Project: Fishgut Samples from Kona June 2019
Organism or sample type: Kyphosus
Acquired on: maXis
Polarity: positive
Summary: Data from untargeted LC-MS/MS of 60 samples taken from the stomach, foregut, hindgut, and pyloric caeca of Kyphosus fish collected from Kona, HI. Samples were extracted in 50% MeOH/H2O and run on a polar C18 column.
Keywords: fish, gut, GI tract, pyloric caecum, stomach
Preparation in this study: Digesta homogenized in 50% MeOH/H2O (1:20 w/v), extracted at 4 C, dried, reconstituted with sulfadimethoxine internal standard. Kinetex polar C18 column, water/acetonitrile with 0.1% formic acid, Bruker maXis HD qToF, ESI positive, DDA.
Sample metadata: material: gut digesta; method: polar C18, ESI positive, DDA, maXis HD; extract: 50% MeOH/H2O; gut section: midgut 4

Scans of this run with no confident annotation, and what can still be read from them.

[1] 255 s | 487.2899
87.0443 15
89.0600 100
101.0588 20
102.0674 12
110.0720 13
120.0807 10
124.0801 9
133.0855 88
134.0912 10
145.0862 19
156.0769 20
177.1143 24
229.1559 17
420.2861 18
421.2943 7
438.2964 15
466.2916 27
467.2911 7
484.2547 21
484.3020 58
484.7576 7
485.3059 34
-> Small ions: 156.0769 C6H10N3O2+, 145.0862 C7H13O3+, 120.0807 C8H10N+, 89.0600 C4H9O2+, 87.0443 C4H7O2+. Possible markers: 89.0600 (polyethylene glycol unit). No formula scored well. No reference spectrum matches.

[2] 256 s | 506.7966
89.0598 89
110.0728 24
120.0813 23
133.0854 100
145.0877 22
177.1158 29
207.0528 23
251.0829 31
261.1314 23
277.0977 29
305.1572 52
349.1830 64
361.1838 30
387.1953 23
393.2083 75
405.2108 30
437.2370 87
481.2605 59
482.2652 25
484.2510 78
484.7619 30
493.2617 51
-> Small ions: 120.0813 C8H10N+, 89.0598 C4H9O2+. Possible markers: 120.0813 (phenylalanine immonium), 89.0598 (polyethylene glycol unit). No formula scored well. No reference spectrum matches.

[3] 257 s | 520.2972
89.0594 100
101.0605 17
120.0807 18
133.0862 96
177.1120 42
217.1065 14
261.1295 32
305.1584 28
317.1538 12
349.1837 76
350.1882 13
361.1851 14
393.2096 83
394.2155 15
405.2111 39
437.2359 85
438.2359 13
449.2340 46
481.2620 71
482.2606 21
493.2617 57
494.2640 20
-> Small ions: 133.0862 C6H13O3+, 120.0807 C8H10N+, 101.0605 C5H9O2+, 89.0594 C4H9O2+. Possible markers: 133.0862 (polyethylene glycol unit), 120.0807 (phenylalanine immonium), 89.0594 (polyethylene glycol unit). No formula scored well. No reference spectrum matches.

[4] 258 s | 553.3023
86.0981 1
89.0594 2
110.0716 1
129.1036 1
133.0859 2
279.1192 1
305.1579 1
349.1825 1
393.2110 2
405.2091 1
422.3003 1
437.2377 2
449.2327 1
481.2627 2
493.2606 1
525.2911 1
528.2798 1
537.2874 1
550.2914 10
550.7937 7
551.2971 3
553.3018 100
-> Small ions: 89.0594 C4H9O2+. Possible markers: 89.0594 (polyethylene glycol unit). No formula scored well. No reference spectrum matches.

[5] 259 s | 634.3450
86.0962 3 C5H12N+
87.0441 2 C4H7O2+
89.0601 12 C4H9O2+
101.0609 3
120.0806 3 C8H10N+
129.1031 2
133.0861 20 C6H13O3+
134.0882 2
136.0769 3 C8H10NO+
145.0882 3 C10H11N+•
177.1106 8
185.1304 2
201.1240 2
215.1393 2
239.1510 2 C13H21NO3+•
301.1111 2
302.1469 2
349.1860 2 C16H29O8+
631.3344 11
631.8392 9
632.3394 6
634.3463 100
-> Ion formula probably C30H52NO13+.
Ranked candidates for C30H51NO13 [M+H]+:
0.10 COC(=O)CCOCCOCCOCCOCCOCCOCCOCCOCCOCCOc1ccc(NC(C)=O)cc1
0.90 something else

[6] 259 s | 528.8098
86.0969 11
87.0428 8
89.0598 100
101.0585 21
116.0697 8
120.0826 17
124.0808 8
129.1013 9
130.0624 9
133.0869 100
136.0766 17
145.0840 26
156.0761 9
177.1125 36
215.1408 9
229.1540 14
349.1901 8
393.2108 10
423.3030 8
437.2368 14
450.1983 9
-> Small ions: 136.0766 C8H10NO+, 133.0869 C6H13O3+, 89.0598 C4H9O2+, 86.0969 C5H12N+. Possible markers: 136.0766 (tyrosine immonium), 133.0869 (polyethylene glycol unit), 89.0598 (polyethylene glycol unit). No formula scored well. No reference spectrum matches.

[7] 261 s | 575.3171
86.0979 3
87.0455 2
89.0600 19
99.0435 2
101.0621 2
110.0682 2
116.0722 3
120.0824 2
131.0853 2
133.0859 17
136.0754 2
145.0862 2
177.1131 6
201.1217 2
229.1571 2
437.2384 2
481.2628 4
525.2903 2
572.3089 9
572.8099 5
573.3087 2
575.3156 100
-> Small ions: 145.0862 C7H13O3+, 131.0853 C10H11+, 89.0600 C4H9O2+. Possible markers: 89.0600 (polyethylene glycol unit). No formula scored well. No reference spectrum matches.

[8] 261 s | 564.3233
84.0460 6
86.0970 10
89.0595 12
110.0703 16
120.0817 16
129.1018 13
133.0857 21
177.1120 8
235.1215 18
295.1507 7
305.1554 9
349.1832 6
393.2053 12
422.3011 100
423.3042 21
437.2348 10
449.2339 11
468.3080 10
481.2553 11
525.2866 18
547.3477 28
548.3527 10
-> Small ions: 120.0817 C8H10N+, 89.0595 C4H9O2+, 86.0970 C5H12N+. Possible markers: 120.0817 (phenylalanine immonium). No formula scored well. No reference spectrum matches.
